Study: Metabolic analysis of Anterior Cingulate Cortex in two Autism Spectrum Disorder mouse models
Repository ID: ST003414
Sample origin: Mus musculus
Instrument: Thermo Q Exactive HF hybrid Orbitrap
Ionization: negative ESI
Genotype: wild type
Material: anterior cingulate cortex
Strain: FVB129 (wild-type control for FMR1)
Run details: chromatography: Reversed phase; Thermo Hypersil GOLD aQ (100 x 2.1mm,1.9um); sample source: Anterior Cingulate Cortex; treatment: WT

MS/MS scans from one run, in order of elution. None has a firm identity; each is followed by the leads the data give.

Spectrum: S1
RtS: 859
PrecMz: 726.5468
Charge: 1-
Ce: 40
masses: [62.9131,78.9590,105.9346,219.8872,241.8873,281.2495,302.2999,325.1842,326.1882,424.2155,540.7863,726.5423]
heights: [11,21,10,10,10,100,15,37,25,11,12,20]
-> Tentatively the lipid PE O-36:3 (C41H78NO7P, [M-H]-).
Assigned peaks: 78.9590: O3P-; 281.2495: C18H33O2-; 726.5423: precursor

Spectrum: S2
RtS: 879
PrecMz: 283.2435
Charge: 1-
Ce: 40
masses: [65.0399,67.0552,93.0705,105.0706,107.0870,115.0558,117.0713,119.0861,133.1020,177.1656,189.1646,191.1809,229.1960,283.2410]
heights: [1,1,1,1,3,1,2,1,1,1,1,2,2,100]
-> Not annotated.

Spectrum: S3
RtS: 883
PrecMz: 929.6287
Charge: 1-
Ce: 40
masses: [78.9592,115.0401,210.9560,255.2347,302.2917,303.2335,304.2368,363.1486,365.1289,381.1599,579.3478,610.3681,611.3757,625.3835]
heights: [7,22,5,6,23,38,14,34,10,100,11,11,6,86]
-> Unassigned.

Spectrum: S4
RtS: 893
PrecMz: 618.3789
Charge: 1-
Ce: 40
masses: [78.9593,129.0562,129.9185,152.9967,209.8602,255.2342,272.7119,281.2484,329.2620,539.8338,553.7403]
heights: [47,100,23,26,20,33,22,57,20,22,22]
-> Ion formula probably C31H57NO9P-.
Candidates for C31H58NO9P [M-H]-, with the chance of each: CCCCCCCCC=CCCCCCCCC(=O)OC(COC(C)=O)COP(=O)(O)OCCNC(=O)CCCCC: 9%; CCCCCCCCCCCC=CCCCCC(=O)OC(COC(C)=O)COP(=O)(O)OCCNC(=O)CCCCC: 3%; not listed: 88%
Assigned peaks: 78.9593: O3P-; 129.0562: C6H9O3-; 152.9967: C3H6O5P-; 255.2342: C16H31O2-

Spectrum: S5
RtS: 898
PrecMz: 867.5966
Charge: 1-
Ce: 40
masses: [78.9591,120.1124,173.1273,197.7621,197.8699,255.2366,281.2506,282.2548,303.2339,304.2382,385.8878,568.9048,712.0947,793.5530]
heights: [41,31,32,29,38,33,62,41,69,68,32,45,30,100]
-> Composition C48H85NO10P-; not identified further. What was isolated is the M+1 isotope of that ion.

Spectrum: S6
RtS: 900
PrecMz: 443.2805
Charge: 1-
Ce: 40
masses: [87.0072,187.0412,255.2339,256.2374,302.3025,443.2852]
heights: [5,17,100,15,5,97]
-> Tentative formulas, best first: C27H39O5- 0.25; C22H40ClN4O3- 0.18.

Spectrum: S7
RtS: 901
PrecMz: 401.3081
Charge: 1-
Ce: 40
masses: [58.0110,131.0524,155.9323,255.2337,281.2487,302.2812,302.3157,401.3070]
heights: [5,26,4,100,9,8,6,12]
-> Tentative formulas, best first: C26H41O3- 0.53. If right, neutral C26H42O3, [M-H]-. If C26H41O3-: main product ions: 281.2487 C18H33O2-, 255.2337 C16H31O2-.

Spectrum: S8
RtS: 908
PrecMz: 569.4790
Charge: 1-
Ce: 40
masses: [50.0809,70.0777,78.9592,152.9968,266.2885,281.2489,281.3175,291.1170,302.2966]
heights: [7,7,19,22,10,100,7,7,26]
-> Tentative formulas, best first: C34H65O6- 0.44.

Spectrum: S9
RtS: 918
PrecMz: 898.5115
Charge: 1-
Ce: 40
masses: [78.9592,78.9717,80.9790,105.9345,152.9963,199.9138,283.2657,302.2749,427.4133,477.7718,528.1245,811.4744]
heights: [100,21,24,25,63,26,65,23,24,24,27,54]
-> Ion formula probably C46H77NO14P-.
Assigned peaks: 78.9592: O3P-; 152.9963: C3H6O5P-; 283.2657: C18H35O2-

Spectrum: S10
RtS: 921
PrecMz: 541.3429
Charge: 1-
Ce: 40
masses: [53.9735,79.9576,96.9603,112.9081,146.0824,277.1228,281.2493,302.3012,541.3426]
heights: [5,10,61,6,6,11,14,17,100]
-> Tentative formulas, best first: C26H53O9S- 0.11.

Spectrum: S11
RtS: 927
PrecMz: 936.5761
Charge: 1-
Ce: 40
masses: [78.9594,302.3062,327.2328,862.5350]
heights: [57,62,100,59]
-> Ion formula probably C54H83NO10P-. A better scan would help confirm this.

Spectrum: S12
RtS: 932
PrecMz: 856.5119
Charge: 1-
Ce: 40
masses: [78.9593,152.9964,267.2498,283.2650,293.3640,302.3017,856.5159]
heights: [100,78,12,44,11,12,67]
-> Tentatively the lipid PS 40:6 (C46H78NO10P, [M+Na-2H]-). This ion alone may not settle the call.
Assigned peaks: 78.9593: O3P-; 283.2650: C18H35O2-; 856.5159: precursor

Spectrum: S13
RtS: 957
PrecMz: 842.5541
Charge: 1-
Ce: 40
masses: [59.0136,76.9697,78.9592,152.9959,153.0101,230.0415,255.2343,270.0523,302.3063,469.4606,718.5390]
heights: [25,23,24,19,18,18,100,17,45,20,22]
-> Tentatively the lipid PC 36:4;O (C44H80NO9P, [M+HCOO]-). A better scan would help confirm this.
Assigned peaks: 59.0136: C2H3O2-; 78.9592: O3P-; 152.9959: C3H6O5P-; 255.2343: C16H31O2-; 718.5390: C39H77NO8P-

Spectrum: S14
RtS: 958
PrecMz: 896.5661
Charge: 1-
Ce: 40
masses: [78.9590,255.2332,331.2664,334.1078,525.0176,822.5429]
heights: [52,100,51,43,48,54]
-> Ion formula probably C48H83NO12P-. A better scan would help confirm this.
Assigned peaks: 78.9590: O3P-; 255.2332: C16H31O2-; 334.1078: C13H21NO7P-; 822.5429: C46H79O10P-•

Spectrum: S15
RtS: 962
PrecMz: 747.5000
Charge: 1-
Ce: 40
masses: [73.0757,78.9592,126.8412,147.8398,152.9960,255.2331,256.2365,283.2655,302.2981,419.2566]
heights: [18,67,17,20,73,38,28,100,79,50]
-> Likely formula C43H73O8P ([M-H]-, ion C43H72O8P-). A better scan would help confirm this.
Assigned peaks: 78.9592: O3P-; 152.9960: C3H6O5P-; 255.2331: C16H31O2-; 283.2655: C18H35O2-; 302.2981: C22H38-•
